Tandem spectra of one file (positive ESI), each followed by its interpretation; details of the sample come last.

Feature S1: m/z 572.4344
strong [40-100%]: 133.0854 [C6H13O3+] 89.0592 [C4H9O2+] | medium [10-40%]: 97.1006 [C7H13+] 177.1115 [C8H17O4+] 111.1163 [C8H15+] 554.3276 83.0850 [C6H11+] 69.0696 [C5H9+] 109.1008 [C8H13+] | weak [0-10%]: 95.0849 [C7H11+]
Assignment: Ion C28H62NO10+, likely [M+NH4]+ of C28H58O10; structure open. Retention time: 8.2 min.
Possible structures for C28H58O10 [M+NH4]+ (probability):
0.19 CCCCCCCCCCC(O)COCCOCCOCCOCCOCCOCCOCCOCCO
0.11 OCCCCCCCCCCCCOCCOCCOCCOCCOCCOCCOCCOCCO (in silico)
0.70 not listed

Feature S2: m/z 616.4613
strong [40-100%]: 117.0905 [C6H13O2+] 59.0495 [C3H7O+] 133.0854 [C6H13O3+] 89.0592 [C4H9O2+] | medium [10-40%]: 175.1324 [C9H19O3+] 87.0435 [C4H7O2+] 184.0724 [C9H12O4+•] 177.1112 [C8H17O4+] 115.0749 [C6H11O2+] 111.1162 [C8H15+]
Assignment: [M+NH4]+ of C30H62O11; probably PPG (10), CC(O)COC(C)COC(C)COC(C)COC(C)COC(C)COC(C)COC(C)COC(C)COC(C)CO or a near isomer. Likely class: Organooxygen compounds. Retention time: 8.2 min.
Possible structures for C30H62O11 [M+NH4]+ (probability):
0.44 PPG (10), CC(O)COC(C)COC(C)COC(C)COC(C)COC(C)COC(C)COC(C)COC(C)COC(C)CO
0.05 CC(O)COC(C)COC(C)COC(C)COC(C)COCC(C)OCC(C)OCC(C)OCC(C)OCC(C)O
0.51 not listed

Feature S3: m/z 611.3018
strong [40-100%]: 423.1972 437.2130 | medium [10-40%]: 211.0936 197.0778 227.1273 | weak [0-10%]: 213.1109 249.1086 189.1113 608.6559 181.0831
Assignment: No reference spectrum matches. Formula candidates: C29H48NaO12+ (score 0.64, explains 76%). If right, neutral C29H48O12, [M+Na]+. Under C29H48NaO12+: assigned ions: 437.2130 C21H34NaO8+, 423.1972 C20H32NaO8+, 249.1086 C12H18NaO4+, 227.1273 C12H19O4+, 213.1109 C11H17O4+, 211.0936 C9H16NaO4+, 197.0778 C8H14NaO4+, 189.1113 C9H17O4+. Retention time: 8.2 min.

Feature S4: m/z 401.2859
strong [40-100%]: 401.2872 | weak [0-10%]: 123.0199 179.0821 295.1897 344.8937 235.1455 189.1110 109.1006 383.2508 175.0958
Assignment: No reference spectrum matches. No formula scored well. By mass alone: 109.1006 C8H13+. Retention time: 8.3 min.

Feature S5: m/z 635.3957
strong [40-100%]: 635.3923 [C30H60NaO12+ (precursor)] | medium [10-40%]: 563.3740 [C27H56NaO10+ loss of C3H4O2] | weak [0-10%]: 564.3775 345.1866 287.1446
Assignment: Ion C30H60NaO12+, likely [M+Na]+ of C30H60O12; structure open. Another ion of the same compound would help confirm this. Retention time: 8.3 min.

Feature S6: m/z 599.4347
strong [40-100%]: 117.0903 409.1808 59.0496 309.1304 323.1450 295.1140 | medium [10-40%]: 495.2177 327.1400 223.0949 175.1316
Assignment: [M+H]+ of C30H62O11; probably PPG (10), CC(O)COC(C)COC(C)COC(C)COC(C)COC(C)COC(C)COC(C)COC(C)COC(C)CO or a near isomer. Retention time: 8.3 min.

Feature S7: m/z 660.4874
strong [40-100%]: 103.0748 [C5H11O2+] 133.0853 [C6H13O3+] 89.0592 [C4H9O2+] 59.0496 [C3H7O+] | medium [10-40%]: 117.0905 [C6H13O2+] 97.1006 [C7H13+] 161.1165 [C8H17O3+] 177.1114 [C8H17O4+] 111.1162 [C8H15+] 83.0851 [C6H11+]
Assignment: [M+NH4]+ of C32H66O12; a weak lead is CCCCCCCCOCCCCOCCOCCOCCOCCOCCOCCOCCOCCOCCOCCO or something close to it. Likely class: Organooxygen compounds. Retention time: 8.4 min.

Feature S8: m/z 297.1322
strong [40-100%]: 195.0646 [C10H11O4+ loss of C5H10O2] | medium [10-40%]: 177.0542 [C10H9O3+ loss of C5H12O3] | weak [0-10%]: 115.0863 85.0644 [C5H9O+] 279.2324 226.2157 95.0849 123.1160 195.1374
Assignment: Ion C15H21O6+, likely [M+H]+ of C15H20O6; structure open. Retention time: 8.4 min.

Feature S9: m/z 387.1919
strong [40-100%]: 331.1291 [C17H24KO4+ loss of C4H8] | medium [10-40%]: 175.0147 [C8H8KO2+] 275.0669 [C13H16KO4+ loss of C8H16] | weak [0-10%]: 231.0774 [C12H16KO2+ loss of C9H16O2] 261.0727 83.0486 101.0590
Assignment: Tentative composition C21H32KO4+. Another ion of the same compound would help confirm this. Retention time: 8.5 min.

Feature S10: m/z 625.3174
strong [40-100%]: 437.2126 [C21H34NaO8+ loss of C9H16O4] 625.3143 [C30H50NaO12+ (precursor)] | medium [10-40%]: 211.0933 [C9H16NaO4+] 227.1269 [C12H19O4+] | weak [0-10%]: 415.2302 [C21H35O8+] 438.2153 189.1115 249.1082
Assignment: Tentative composition C30H50NaO12+. Retention time: 8.5 min.

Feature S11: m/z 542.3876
strong [40-100%]: 101.0591 [C5H9O2+] | medium [10-40%]: 133.0852 [C6H13O3+] 89.0591 [C4H9O2+] | weak [0-10%]: 177.1116 [C8H17O4+] 117.0904 [C6H13O2+] 59.0495 [C3H7O+] 97.1005 [C7H13+] 327.1995 415.2873 111.1167
Assignment: Tentative composition C26H56NO10+. Retention time: 8.6 min.

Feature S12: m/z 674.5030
strong [40-100%]: 117.0904 [C6H13O2+] 59.0496 [C3H7O+] | medium [10-40%]: 175.1322 [C9H19O3+] 59.0466 115.0749 [C6H11O2+] | weak [0-10%]: 233.1731 [C12H25O4+] 101.0954 [C6H13O+] 99.0797 [C6H11O+] 57.0340 158.1172
Assignment: [M+NH4]+ of C33H68O12, probably PPG (11), CC(O)COC(C)COC(C)COC(C)COC(C)COC(C)COC(C)COC(C)COC(C)COC(C)COC(C)CO. Likely class: Organooxygen compounds. Retention time: 8.7 min.
Possible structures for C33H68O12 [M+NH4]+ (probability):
0.88 PPG (11), CC(O)COC(C)COC(C)COC(C)COC(C)COC(C)COC(C)COC(C)COC(C)COC(C)COC(C)CO
0.12 not listed

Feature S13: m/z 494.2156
strong [40-100%]: 305.1373 [C17H21O5+ loss of C11H11NO2] 494.2158 [C28H32NO7+ (precursor)] | medium [10-40%]: 462.1896 [C27H28NO6+ loss of CH4O] 221.1165 [C13H17O3+] 249.1113 [C14H17O4+] 423.1662 [C24H25NO6+•] | weak [0-10%]: 424.1740 [C24H26NO6+ loss of C4H6O] 235.0957 [C13H15O4+] 276.1219 [C15H18NO4+] 179.0697 [C10H11O3+]
Assignment: Tentative composition C28H32NO7+. Retention time: 8.9 min.

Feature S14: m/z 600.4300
strong [40-100%]: 101.0592 [C5H9O2+] | medium [10-40%]: 89.0592 [C4H9O2+] 133.0854 [C6H13O3+] | weak [0-10%]: 117.0905 177.1114 59.0497
Assignment: Ion C29H62NO11+, likely [M+NH4]+ of C29H58O11; structure open. Retention time: 8.9 min.

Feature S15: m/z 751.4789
strong [40-100%]: 751.4794 [C44H68N2O6P+ (precursor)] | medium [10-40%]: 679.4573 [C41H64N2O4P+ loss of C3H4O2] | weak [0-10%]: 680.4614 403.2260 [C27H31O3+] 345.1859 491.2713 660.8925 112.9955 215.8780 461.2690
Assignment: Ion formula C44H68N2O6P+; adduct and structure open. A better scan would help confirm this. Retention time: 9.0 min.

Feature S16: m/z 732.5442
strong [40-100%]: 117.0905 [C6H13O2+] 59.0496 [C3H7O+] | medium [10-40%]: 175.1321 [C9H19O3+] 59.0466 115.0748 [C6H11O2+] | weak [0-10%]: 233.1739 [C12H25O4+] 135.1008 [C6H15O3+] 99.0800 101.0958 87.0437
Assignment: [M+NH4]+ of C36H74O13, probably PPG (12), CC(O)COC(C)COC(C)COC(C)COC(C)COC(C)COC(C)COC(C)COC(C)COC(C)COC(C)COC(C)CO. Likely class: Organooxygen compounds. Retention time: 9.0 min.
Possible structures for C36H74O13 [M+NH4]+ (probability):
0.88 PPG (12), CC(O)COC(C)COC(C)COC(C)COC(C)COC(C)COC(C)COC(C)COC(C)COC(C)COC(C)COC(C)CO
0.12 not listed

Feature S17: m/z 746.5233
strong [40-100%]: 131.0698 [C6H11O3+] | medium [10-40%]: 59.0498 [C3H7O+] 117.0906 [C6H13O2+] 103.0749 [C5H11O2+] | weak [0-10%]: 59.0468 101.0594 [C5H9O2+] 115.0752 189.1120 175.1328
Assignment: Ion C36H76NO14+, likely [M+NH4]+ of C36H72O14; structure open. Retention time: 9.0 min.
Possible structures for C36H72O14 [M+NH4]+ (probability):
0.10 CC(O)COC(C)COC(C)COC(C)COC(C)COC(C)COC(C)COC(C)COC(C)COC(C)COC(C)COC(C)C(=O)O (in silico)
0.05 CC(O)COC(C)COC(C)COC(C)COC(C)COC(C)COC(C)COC(C)COC(C)COC(C)COC(C)COCCC(=O)O
0.85 not listed

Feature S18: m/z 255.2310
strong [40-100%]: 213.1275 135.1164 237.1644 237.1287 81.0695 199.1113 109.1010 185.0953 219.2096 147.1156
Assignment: Tentative composition C16H31O2+. Retention time: 9.1 min.

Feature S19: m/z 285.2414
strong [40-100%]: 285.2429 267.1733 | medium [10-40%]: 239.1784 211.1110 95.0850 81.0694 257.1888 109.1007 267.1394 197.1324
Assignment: Tentative composition C17H33O3+. A better scan would help confirm this. Retention time: 9.1 min.

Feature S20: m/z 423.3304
strong [40-100%]: 89.0592 [C4H9O2+] 133.0854 [C6H13O3+] | medium [10-40%]: 85.1006 [C6H13+] 71.0851 [C5H11+] 423.3249 [C22H47O7+ (precursor)] 177.1118 [C8H17O4+] 59.0498 [C3H7O+] | weak [0-10%]: 83.0850 [C6H11+] 107.0697 [C4H11O3+] 57.0705 [C4H9+]
Assignment: [M+H]+ of C22H46O7; a weak lead is CCCCCCCCCCOCCOCCOCCOCCOCCOCCO or something close to it. Likely class: Organooxygen compounds. Retention time: 9.2 min.
Possible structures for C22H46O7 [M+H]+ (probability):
0.57 CCCCCCCCCCOCCOCCOCCOCCOCCOCCO
0.43 not listed

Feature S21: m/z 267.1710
strong [40-100%]: 98.9836 | medium [10-40%]: 249.1835 197.0806 | weak [0-10%]: 116.9941 95.0848 109.1005 123.1161 195.0648 133.1002 147.1163
Assignment: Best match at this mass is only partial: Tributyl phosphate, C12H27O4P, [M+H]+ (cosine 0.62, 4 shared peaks). Formula candidates: C12H28O4P+ (score 0.77, explains 55%); C14H28KO2+ (score 0.09, explains 58%); C17H24NaO+ (score 0.09, explains 62%). If right, neutral C12H27O4P, [M+H]+. Under C12H28O4P+: assigned ions: 147.1163 C11H15+, 133.1002 C10H13+, 123.1161 C9H15+, 109.1005 C8H13+, 98.9836 H4O4P+, 95.0848 C7H11+. Retention time: 9.2 min.

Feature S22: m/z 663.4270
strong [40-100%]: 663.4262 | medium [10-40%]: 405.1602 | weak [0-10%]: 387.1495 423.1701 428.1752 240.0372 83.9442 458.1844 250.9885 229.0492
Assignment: Tentative composition C32H64NaO12+. Another ion of the same compound would help confirm this. Retention time: 9.3 min.

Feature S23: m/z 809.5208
strong [40-100%]: 809.5206 [C39H78NaO15+ (precursor)] | medium [10-40%]: 737.4987 [C36H74NaO13+ loss of C3H4O2] | weak [0-10%]: 738.4955 357.1476 549.9510 368.7655 149.0423 403.2292 [C18H36NaO8+] 238.9432 208.0787
Assignment: Ion C39H78NaO15+, likely [M+Na]+ of C39H78O15; structure open. Another ion of the same compound would help confirm this. Retention time: 9.3 min.

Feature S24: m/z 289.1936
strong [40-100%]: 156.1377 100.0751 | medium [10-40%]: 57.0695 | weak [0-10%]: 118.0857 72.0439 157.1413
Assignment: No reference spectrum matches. Formula candidates: C14H29N2O2S+ (score 0.85, explains 85%). If right, neutral C14H28N2O2S, [M+H]+. Under C14H29N2O2S+: peaks explained: 156.1377 C9H18NO+, 118.0857 C5H12NO2+, 100.0751 C5H10NO+, 57.0695 C4H9+. Retention time: 9.3 min.

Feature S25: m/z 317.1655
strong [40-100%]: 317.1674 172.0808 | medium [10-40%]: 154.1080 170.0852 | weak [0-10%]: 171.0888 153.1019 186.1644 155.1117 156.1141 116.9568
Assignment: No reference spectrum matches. No formula scored well. By mass alone: 154.1080 C6H12N5+, 153.1019 C8H13N2O+. Retention time: 9.3 min.

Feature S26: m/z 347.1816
strong [40-100%]: 347.1818 [C18H28NaO5+ (precursor)] | weak [0-10%]: 329.2470 95.0845 [C7H11+] 329.2104 135.1164 [C10H15+] 109.1007 [C8H13+] 121.1002 [C9H13+] 303.1931 315.1951 149.1319 [C11H17+ loss of C7H11NaO5]
Assignment: Tentative composition C18H28NaO5+. A better scan would help confirm this. Retention time: 9.4 min.
Possible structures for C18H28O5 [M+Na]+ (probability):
0.22 Hymeglusin, CC(=CC(=O)O)C=C(C)CC(C)CCCCC1OC(=O)C1CO
0.78 not listed

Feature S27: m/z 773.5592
strong [40-100%]: 117.0905 [C6H13O2+] 59.0495 [C3H7O+] | medium [10-40%]: 115.0750 [C6H11O2+] 175.1322 [C9H19O3+] 59.0465 357.1435 99.0802 [C6H11O+] | weak [0-10%]: 395.2173 729.3808 101.0957 [C6H13O+]
Assignment: [M+H]+ of C39H80O14, probably CC(O)COC(C)COC(C)COC(C)COC(C)COC(C)COC(C)COC(C)COC(C)COC(C)COC(C)COC(C)COC(C)CO. Likely class: Organooxygen compounds. Retention time: 9.4 min.
Possible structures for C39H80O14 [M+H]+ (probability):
0.73 CC(O)COC(C)COC(C)COC(C)COC(C)COC(C)COC(C)COC(C)COC(C)COC(C)COC(C)COC(C)COC(C)CO
0.27 not listed

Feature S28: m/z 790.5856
strong [40-100%]: 117.0905 [C6H13O2+] | medium [10-40%]: 175.1323 [C9H19O3+] 115.0748 [C6H11O2+] 59.0495 [C3H7O+] | weak [0-10%]: 99.0797 [C6H11O+] 157.1217 [C9H17O2+] 87.0433 [C4H7O2+] 233.1737 [C12H25O4+] 135.1006 [C6H15O3+] 101.0954 [C6H13O+]
Assignment: [M+NH4]+ of C39H80O14, probably CC(O)COC(C)COC(C)COC(C)COC(C)COC(C)COC(C)COC(C)COC(C)COC(C)COC(C)COC(C)COC(C)CO. Likely class: Organooxygen compounds. Retention time: 9.4 min.
Possible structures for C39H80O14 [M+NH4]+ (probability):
0.74 CC(O)COC(C)COC(C)COC(C)COC(C)COC(C)COC(C)COC(C)COC(C)COC(C)COC(C)COC(C)COC(C)CO
0.26 not listed

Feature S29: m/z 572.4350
strong [40-100%]: 89.0592 [C4H9O2+] 133.0854 [C6H13O3+] | medium [10-40%]: 177.1115 [C8H17O4+] 85.1007 [C6H13+] 71.0851 [C5H11+] | weak [0-10%]: 107.0697 [C4H11O3+] 87.0436 [C4H7O2+] 117.0904 [C6H13O2+] 134.0887 57.0704 [C4H9+]
Assignment: [M+NH4]+ of C28H58O10; a weak lead is CCCCCCCCCCOCCOCCOCCOCCOCCOCCOCCOCCOCCO or something close to it. Likely class: Organooxygen compounds. Retention time: 9.4 min.
Possible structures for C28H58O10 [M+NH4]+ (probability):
0.52 CCCCCCCCCCOCCOCCOCCOCCOCCOCCOCCOCCOCCO
0.04 CC(C)CCCCCCCOCCOCCOCCOCCOCCOCCOCCOCCOCCO
0.44 not listed

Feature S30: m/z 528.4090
strong [40-100%]: 89.0591 [C4H9O2+] 133.0854 [C6H13O3+] | medium [10-40%]: 177.1120 [C8H17O4+] 85.1004 [C6H13+] 71.0851 [C5H11+] 117.0898 [C6H13O2+] | weak [0-10%]: 107.0694 [C4H11O3+] 73.0644 [C4H9O+] 87.0432 [C4H7O2+] 141.1634 [C10H21+]
Assignment: [M+NH4]+ of C26H54O9; a weak lead is CCCCCCCCCCOCCOCCOCCOCCOCCOCCOCCOCCO or something close to it. Likely class: Organooxygen compounds. Retention time: 9.4 min.
Possible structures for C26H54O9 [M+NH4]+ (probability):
0.68 CCCCCCCCCCOCCOCCOCCOCCOCCOCCOCCOCCO
0.32 not listed

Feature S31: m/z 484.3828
strong [40-100%]: 89.0593 [C4H9O2+] 133.0856 [C6H13O3+] | medium [10-40%]: 177.1117 [C8H17O4+] 85.1008 [C6H13+] 71.0851 [C5H11+] | weak [0-10%]: 327.2003 [C14H31O8+ loss of C10H23N] 107.0699 [C4H11O3+] 117.0905 [C6H13O2+] 57.0702 [C4H9+] 229.2159 [C14H29O2+]
Assignment: [M+NH4]+ of C24H50O8; a weak lead is CCCCCCCCCCOCCOCCOCCOCCOCCOCCOCCO or something close to it. Likely class: Organooxygen compounds. Retention time: 9.5 min.
Possible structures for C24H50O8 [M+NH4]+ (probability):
0.67 CCCCCCCCCCOCCOCCOCCOCCOCCOCCOCCO
0.33 not listed

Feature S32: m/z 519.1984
strong [40-100%]: 108.0802 [C7H10N+] 106.0646 [C7H8N+] 132.0439 [C8H6NO+] | medium [10-40%]: 412.1253 [C22H17F3N3O2+ loss of C7H9N] 358.1537 [C22H20N3O2+ loss of C7H6F3N] 162.0520 [C7H7F3N+] 293.0887 [C15H12F3N2O+] | weak [0-10%]: 332.1744 [C21H22N3O+ loss of C8H4F3NO] 225.1016 459.1792
Assignment: Ion C29H26F3N4O2+, likely [M+H]+ of C29H25F3N4O2; structure open. Likely class: Benzene and substituted derivatives. Retention time: 9.5 min.

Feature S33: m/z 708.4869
strong [40-100%]: 133.0853 [C6H13O3+] 277.2150 [C18H29O2+] 89.0591 [C4H9O2+] 233.1890 [C16H25O+] | medium [10-40%]: 165.0903 [C10H13O2+] 177.1119 [C8H17O4+] 87.0435 [C4H7O2+] 147.0797 [C10H11O+] 121.0641 [C8H9O+] | weak [0-10%]: 107.0696 [C4H11O3+]
Assignment: Ion C36H70NO12+, likely [M+NH4]+ of C36H66O12; structure open. Retention time: 9.5 min.
Possible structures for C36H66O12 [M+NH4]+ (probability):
0.44 Octoxynol-11, CC(C)(C)CC(C)(C)c1ccc(OCCOCCOCCOCCOCCOCCOCCOCCOCCOCCOCCO)cc1
0.20 CCCCCCCCc1ccc(OCCOCCOCCOCCOCCOCCOCCOCCOCCOCCOCCO)cc1
0.36 not listed

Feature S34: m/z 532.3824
strong [40-100%]: 133.0854 277.2153 [C18H29O2+ from *CCOCCOc1ccc(C(C)(C)CC(C)(C)C)cc1] 89.0592 233.1893 [C16H25O+ from *CCOc1ccc(C(C)(C)CC(C)(C)C)cc1] 165.0905 [C10H13O2+] | medium [10-40%]: 121.0643 [C8H9O+] 177.1117 209.1166 [C12H17O3+] 403.2307 [C20H35O8+ from *c1ccc(OCCOCCOCCOCCOCCOCCOCCO)cc1] 147.0798 [C10H11O+]
Assignment: [M+NH4]+ of C28H50O8, probably CC(C)(C)CC(C)(C)c1ccc(OCCOCCOCCOCCOCCOCCOCCO)cc1. Likely class: Benzene and substituted derivatives. Retention time: 9.6 min.
Possible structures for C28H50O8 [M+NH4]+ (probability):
0.74 CC(C)(C)CC(C)(C)c1ccc(OCCOCCOCCOCCOCCOCCOCCO)cc1
0.26 not listed

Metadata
Source given for the study: environmental samples
Mass spectrometer: LTQ Orbitrap Elite
Study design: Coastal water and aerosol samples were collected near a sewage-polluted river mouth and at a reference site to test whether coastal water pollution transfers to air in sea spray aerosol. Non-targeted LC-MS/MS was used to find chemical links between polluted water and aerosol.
Material: sea spray aerosol on filter
Title: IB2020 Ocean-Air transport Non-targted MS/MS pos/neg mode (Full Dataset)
